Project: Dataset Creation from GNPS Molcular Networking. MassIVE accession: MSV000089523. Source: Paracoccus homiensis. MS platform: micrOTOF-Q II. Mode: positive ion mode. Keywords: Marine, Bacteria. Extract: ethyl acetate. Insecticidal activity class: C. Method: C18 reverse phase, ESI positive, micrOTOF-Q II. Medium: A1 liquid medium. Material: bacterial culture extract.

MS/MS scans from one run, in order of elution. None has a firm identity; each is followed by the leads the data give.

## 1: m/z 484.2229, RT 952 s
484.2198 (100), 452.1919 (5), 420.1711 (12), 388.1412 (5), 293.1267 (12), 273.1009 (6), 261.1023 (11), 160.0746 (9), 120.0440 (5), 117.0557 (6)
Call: Neutral losses: CH4O to 452.1919.

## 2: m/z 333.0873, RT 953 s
333.0858 (100, precursor), 315.0692 (12), 306.0955 (16), 305.0921 (97, C18H13N2O3+), 288.0971 (10), 287.0818 (37, C18H11N2O2+), 260.0923 (10), 259.0898 (23), 258.0855 (13), 130.0682 (12)
Call: Tentative composition C19H13N2O4+.
Ranked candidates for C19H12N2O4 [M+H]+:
- O=C(O)C1=C2C(O)=Nc3cccc(c32)C2(C1)C(O)=Nc1ccccc12: 10%
- something else: 90%

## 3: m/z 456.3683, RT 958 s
404.3194 (12), 403.3183 (38, C26H43O3+), 387.3169 (8), 386.3126 (24), 385.3091 (100, C26H41O2+), 368.2959 (4), 367.2978 (16, C26H39O+), 349.2894 (9), 323.2709 (3), 105.0673 (5)
Call: Likely CC(CCC(O)CCO)C1CCC2C3C(O)CC4CC(O)CCC4(C)C3CC(O)C12C or a close isomer (C26H46O5, [M+NH4]+).
Ranked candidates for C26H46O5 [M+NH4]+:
- CC(O)C(O)CCC(C)C1CCC2C3C(O)CC4CC(O)CCC4(C)C3CC(O)C12C: 25%
- CC(CCC(O)CCO)C1CCC2C3C(O)CC4CC(O)CCC4(C)C3CC(O)C12C: 22%
- CC(CC(O)CCCO)C1CCC2C3C(O)CC4CC(O)CCC4(C)C3CC(O)C12C: 3%
- something else: 50%

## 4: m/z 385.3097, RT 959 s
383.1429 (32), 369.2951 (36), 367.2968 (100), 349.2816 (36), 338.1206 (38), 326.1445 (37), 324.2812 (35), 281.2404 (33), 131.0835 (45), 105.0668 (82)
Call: Neutral losses: H2O to 367.2968.

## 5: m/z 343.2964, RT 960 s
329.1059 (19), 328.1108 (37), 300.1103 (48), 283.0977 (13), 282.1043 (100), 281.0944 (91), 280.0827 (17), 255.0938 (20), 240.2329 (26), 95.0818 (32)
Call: Tentative composition C19H39N2O3+. Much of the strong signal is not assigned to this ion.

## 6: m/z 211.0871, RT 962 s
211.0876 (14, precursor), 169.0712 (8), 142.0625 (5), 140.0491 (15, C10H6N+), 129.0506 (4), 117.0628 (6), 116.0498 (8, C8H6N+), 115.0540 (100, C9H7+), 96.0807 (4), 89.0321 (5)
Call: C13H11N2O+; most likely C13H10N2O as [M+H]+. No structure assigned.

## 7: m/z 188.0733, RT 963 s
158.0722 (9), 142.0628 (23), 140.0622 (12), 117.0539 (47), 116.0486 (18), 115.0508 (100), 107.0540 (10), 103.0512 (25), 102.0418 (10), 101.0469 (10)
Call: Unassigned.

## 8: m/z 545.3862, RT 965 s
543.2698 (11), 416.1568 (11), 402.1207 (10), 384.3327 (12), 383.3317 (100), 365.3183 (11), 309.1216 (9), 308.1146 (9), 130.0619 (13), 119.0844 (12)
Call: Tentative composition C33H53O6+.

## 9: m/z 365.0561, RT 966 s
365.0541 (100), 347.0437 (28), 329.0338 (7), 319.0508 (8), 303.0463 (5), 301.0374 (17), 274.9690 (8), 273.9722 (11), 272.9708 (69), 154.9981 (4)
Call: Neutral losses: H2O to 347.0437, CH2O2 + H2O to 301.0374.

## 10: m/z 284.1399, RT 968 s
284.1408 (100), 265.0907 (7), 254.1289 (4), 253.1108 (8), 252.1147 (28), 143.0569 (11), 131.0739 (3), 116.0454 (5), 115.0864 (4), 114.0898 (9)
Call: By mass alone: 115.0864 C5H11N2O+.

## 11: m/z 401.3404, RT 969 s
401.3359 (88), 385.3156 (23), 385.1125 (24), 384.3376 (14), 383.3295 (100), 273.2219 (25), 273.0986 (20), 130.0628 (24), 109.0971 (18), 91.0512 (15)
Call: Ranked ion formulas (unconfirmed): C27H45O2+ (score 0.76, explains 32%). Under C27H45O2+: peaks explained: 383.3295 C27H43O+, 273.2219 C19H29O+.

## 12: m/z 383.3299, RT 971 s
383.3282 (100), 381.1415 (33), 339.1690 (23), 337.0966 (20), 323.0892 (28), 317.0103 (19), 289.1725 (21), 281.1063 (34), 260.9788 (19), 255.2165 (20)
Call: Tentative composition C27H43O+. Another ion of the same compound would help confirm this. Much of the strong signal is not assigned to this ion.

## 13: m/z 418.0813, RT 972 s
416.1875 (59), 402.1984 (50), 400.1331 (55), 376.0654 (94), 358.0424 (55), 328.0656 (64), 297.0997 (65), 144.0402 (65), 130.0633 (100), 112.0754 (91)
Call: Unassigned.

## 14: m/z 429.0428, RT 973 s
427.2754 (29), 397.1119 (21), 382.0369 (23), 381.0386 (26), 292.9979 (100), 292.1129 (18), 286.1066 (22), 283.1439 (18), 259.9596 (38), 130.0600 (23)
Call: Neutral losses: CH4S to 381.0386.

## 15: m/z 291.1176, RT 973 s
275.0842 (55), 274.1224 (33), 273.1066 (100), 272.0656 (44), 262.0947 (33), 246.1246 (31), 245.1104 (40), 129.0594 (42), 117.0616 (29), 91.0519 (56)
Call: Neutral losses: CH2O2 to 245.1104.
